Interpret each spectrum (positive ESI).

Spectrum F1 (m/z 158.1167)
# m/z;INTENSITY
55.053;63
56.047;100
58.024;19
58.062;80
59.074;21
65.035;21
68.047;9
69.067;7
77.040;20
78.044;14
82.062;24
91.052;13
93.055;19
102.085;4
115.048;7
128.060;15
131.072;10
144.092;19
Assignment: C8H16NO2+; most likely C8H15NO2 as [M+H]+. No structure assigned. Some main peaks are unassigned, so the spectrum may be mixed. It comes off at 1.4 min.

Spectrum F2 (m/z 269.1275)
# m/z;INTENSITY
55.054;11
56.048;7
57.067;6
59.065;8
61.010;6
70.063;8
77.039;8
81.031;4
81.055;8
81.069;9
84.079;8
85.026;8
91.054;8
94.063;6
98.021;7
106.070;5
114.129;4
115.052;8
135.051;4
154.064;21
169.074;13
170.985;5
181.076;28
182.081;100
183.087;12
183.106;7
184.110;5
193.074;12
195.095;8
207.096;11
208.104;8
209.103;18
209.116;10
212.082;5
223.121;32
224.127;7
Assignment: Best ion formula, uncertain: C16H17N2O2+. Some main peaks are unassigned, so the spectrum may be mixed. It comes off at 1.4 min.

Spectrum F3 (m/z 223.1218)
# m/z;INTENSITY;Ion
53.005;3;
55.051;3;
58.062;4;
77.036;4;
86.095;4;
88.984;3;
91.054;4;
107.067;5;
127.053;18;C10H7+ loss of C5H8N2
130.061;3;
141.059;3;
149.121;4;
152.060;3;
154.065;34;C11H8N+ loss of C4H7N
155.075;5;
167.059;4;
167.106;3;
168.069;5;
172.072;8;
179.058;3;
181.076;45;C12H9N2+ loss of C3H6
182.083;100;
183.088;14;
193.075;38;C13H9N2+ loss of C2H6
194.078;8;
195.089;6;
197.096;6;
206.080;3;
207.094;13;
208.099;11;
221.108;3;
223.122;37;C15H15N2+ precursor
Assignment: C15H15N2+; most likely C15H14N2 as [M+H]+. No structure assigned. Estimated probability 0.86. It comes off at 1.3 min.

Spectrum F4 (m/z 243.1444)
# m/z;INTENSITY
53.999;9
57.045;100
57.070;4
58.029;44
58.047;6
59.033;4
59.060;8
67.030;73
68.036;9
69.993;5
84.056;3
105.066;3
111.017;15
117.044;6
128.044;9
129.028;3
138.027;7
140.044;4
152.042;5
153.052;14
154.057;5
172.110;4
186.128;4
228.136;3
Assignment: Low-mass fragments fit 67.030 C3H3N2+, 59.060 C2H7N2+, 58.029 C2H4NO+, 57.045 C2H5N2+. Ranked ion formulas (unconfirmed): C10H19N4O3+ 0.18. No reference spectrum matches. It comes off at 1.1 min.

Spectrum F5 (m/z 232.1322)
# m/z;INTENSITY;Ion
52.018;10;C3H2N+
55.053;24;C4H7+
70.066;9;C4H8N+
77.041;10;
81.066;10;
96.052;13;
103.056;11;
104.047;7;
109.061;8;
115.042;26;
117.057;52;
119.067;11;
121.073;7;
130.063;31;
131.072;35;
132.078;16;
142.064;10;C10H8N+ loss of C4H10O2
144.078;9;
158.101;13;
160.109;7;
161.049;42;
161.122;15;
162.054;24;C9H8NO2+ loss of C5H10
163.061;11;
164.062;7;
166.066;10;C12H8N+ loss of C2H10O2
174.054;100;C10H8NO2+ loss of C4H10
175.061;61;
176.071;31;C10H10NO2+ loss of C4H8
186.086;13;
188.069;21;C11H10NO2+ loss of C3H8
189.080;13;
189.131;8;
202.092;7;
204.101;33;C12H14NO2+ loss of C2H4
205.104;13;
Assignment: C14H18NO2+; most likely C14H17NO2 as [M+H]+. No structure assigned. Estimated probability 0.83. It comes off at 1.1 min.
Chance of each structure for C14H17NO2 [M+H]+: 5-oct-1-ynylpyridine-3-carboxylic acid, CCCCCCC#Cc1cncc(C(=O)O)c1: 0.14 | CCCCCc1cc(O)c2c(O)cccc2n1 (in silico): 0.03 | other: 0.83

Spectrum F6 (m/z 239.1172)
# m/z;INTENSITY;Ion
55.018;7;C3H3O+
55.054;5;C4H7+
57.045;22;C2H5N2+
57.069;22;C4H9+
58.068;10;
59.061;19;C2H7N2+
65.036;6;
67.031;11;
67.051;3;
70.066;43;C4H8N+
77.036;11;
82.067;4;
84.960;5;
91.053;5;C7H7+
96.025;3;
96.076;10;
98.065;3;
99.002;4;
100.076;11;C5H10NO+
101.061;6;
110.036;3;
112.047;6;
122.056;9;
125.115;3;
128.048;5;
129.051;4;
129.075;4;
152.048;8;C11H6N+ loss of C4H9NO
154.064;16;C11H8N+ loss of C4H7NO
155.077;14;
181.072;34;
182.083;100;
183.085;50;
184.086;5;
195.094;4;
207.090;6;C14H11N2+ loss of CH4O
Assignment: C15H15N2O+; most likely C15H14N2O as [M+H]+. No structure assigned. Estimated probability 0.84. It comes off at 1.2 min.

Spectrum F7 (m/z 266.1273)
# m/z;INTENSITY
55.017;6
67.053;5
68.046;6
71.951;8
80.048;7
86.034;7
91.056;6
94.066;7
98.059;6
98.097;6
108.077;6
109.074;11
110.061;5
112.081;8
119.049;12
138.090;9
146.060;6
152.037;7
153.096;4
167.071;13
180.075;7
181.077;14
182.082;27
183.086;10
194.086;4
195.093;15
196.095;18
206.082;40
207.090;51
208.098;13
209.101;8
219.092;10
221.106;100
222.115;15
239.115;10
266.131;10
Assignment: Mass differences fit CH3NO to 221.106. Ranked ion formulas (unconfirmed): C16H16N3O+ 0.82. Top candidate: [M+H]+ of C16H15N3O. If C16H16N3O+: fragment formulas: 221.106 C15H13N2+, 219.092 C15H11N2+, 207.090 C14H11N2+, 195.093 C13H11N2+, 181.077 C12H9N2+, 146.060 C9H8NO+, 138.090 C8H12NO+, 119.049 C8H7O+, 110.061 C6H8NO+, 98.059 C5H8NO+, 94.066 C6H8N+, 80.048 C5H6N+, 67.053 C5H7+, 55.017 C3H3O+. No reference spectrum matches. It comes off at 1.0 min.

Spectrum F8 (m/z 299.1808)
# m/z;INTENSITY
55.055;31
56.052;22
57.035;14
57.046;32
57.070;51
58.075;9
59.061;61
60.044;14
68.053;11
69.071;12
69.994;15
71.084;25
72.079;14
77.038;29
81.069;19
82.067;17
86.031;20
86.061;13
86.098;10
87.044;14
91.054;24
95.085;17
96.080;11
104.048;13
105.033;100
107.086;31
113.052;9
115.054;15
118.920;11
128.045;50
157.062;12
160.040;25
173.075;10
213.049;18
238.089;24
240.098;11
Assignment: Low-mass fragments fit 107.086 C8H11+, 91.054 C7H7+, 87.044 C4H7O2+, 86.061 C4H8NO+, 77.038 C6H5+, 72.079 C4H10N+, 71.084 C5H11+, 69.071 C5H9+, 60.044 C2H6NO+, 59.061 C2H7N2+, 57.070 C4H9+, 57.035 C3H5O+, 55.055 C4H7+. Possible markers: 91.054 (benzyl or tropylium). No confident formula. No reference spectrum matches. It comes off at 1.3 min.

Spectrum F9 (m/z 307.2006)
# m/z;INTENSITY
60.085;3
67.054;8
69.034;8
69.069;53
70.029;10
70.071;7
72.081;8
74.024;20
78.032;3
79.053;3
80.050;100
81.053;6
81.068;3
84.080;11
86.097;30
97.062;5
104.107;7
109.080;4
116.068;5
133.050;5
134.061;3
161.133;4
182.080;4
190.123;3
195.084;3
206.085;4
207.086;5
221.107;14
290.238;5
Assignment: Ranked ion formulas (unconfirmed): C17H27N2O3+ 0.58. Top candidate: [M+H]+ of C17H26N2O3. If C17H27N2O3+: fragment formulas: 161.133 C12H17+, 104.107 C5H14NO+, 86.097 C5H12N+, 84.080 C5H10N+, 80.050 C5H6N+, 74.024 C2H4NO2+, 72.081 C4H10N+, 70.029 C3H4NO+, 69.069 C5H9+, 69.034 C4H5O+, 67.054 C5H7+. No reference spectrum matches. It comes off at 1.3 min.

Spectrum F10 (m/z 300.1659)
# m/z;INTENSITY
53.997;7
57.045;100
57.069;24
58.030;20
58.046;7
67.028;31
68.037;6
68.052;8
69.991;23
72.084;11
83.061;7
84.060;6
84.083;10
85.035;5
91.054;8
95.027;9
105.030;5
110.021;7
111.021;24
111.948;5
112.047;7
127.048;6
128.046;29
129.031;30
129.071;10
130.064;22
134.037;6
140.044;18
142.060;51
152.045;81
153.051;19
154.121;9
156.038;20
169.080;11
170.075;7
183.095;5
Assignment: Low-mass fragments fit 83.061 C4H7N2+, 67.028 C3H3N2+, 58.030 C2H4NO+, 57.069 C4H9+, 57.045 C2H5N2+. No confident formula. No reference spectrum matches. It comes off at 1.2 min.

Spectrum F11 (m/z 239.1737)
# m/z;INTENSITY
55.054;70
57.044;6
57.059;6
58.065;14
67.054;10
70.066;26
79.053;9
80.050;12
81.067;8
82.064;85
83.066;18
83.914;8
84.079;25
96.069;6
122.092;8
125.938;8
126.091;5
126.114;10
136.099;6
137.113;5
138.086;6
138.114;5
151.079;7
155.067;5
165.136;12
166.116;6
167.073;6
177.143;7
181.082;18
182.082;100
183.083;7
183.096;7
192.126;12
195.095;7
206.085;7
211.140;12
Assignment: Low-mass fragments fit 70.066 C4H8N+, 58.065 C3H8N+, 57.044 C2H5N2+, 55.054 C4H7+. Possible markers: 70.066 (proline immonium). No confident formula. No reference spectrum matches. It comes off at 1.1 min.

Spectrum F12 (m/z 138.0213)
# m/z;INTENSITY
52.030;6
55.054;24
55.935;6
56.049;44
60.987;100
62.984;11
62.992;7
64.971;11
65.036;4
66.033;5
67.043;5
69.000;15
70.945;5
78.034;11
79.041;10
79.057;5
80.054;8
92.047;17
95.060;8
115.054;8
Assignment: Low-mass fragments fit 56.049 C3H6N+. No confident formula. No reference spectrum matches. It comes off at 1.1 min.

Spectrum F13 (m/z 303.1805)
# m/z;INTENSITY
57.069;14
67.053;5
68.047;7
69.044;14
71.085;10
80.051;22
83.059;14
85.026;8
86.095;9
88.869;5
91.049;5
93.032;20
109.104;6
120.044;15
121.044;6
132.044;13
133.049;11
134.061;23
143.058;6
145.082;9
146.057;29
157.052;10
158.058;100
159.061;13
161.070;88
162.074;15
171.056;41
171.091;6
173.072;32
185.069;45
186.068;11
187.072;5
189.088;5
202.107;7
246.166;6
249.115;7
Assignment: Low-mass fragments fit 86.095 C5H12N+, 71.085 C5H11+, 69.044 C3H5N2+, 57.069 C4H9+. Ranked ion formulas (unconfirmed): C16H23N4O2+ 0.17. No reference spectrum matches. It comes off at 1.3 min.

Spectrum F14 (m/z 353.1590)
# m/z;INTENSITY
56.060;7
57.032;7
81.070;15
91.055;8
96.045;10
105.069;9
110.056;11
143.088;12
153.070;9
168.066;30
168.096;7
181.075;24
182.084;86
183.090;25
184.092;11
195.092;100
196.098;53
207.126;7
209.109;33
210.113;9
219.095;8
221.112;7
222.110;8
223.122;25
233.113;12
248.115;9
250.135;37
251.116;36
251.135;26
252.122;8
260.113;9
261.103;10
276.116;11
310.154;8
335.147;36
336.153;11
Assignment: Low-mass fragments fit 91.055 C7H7+, 81.070 C6H9+, 57.032 C3H5O+. No confident formula. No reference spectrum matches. It comes off at 1.3 min.

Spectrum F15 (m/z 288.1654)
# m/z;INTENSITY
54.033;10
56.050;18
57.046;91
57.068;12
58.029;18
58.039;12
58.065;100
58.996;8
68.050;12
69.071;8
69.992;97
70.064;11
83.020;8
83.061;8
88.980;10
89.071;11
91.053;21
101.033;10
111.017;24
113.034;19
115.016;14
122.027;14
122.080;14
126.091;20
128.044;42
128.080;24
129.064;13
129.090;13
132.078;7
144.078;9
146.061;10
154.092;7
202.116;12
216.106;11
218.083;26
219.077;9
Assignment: Low-mass fragments fit 122.080 C4H12NO3+, 89.071 C3H9N2O+, 83.061 C4H7N2+, 70.064 C4H8N+, 69.071 C5H9+, 68.050 C4H6N+, 58.065 C3H8N+, 58.029 C2H4NO+, 57.046 C2H5N2+, 56.050 C3H6N+, 54.033 C3H4N+. No confident formula. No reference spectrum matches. It comes off at 1.0 min.

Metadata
Species named by the depositors: Marine sponges, algae and tunicates
Study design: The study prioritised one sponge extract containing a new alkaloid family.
Method: UPLC-QTOF MS/MS, Agilent 6545
Material: marine sponge n-BuOH extract
Extract: n-BuOH partition of EtOH extract
Dataset: Marine Specimens Lab
Repository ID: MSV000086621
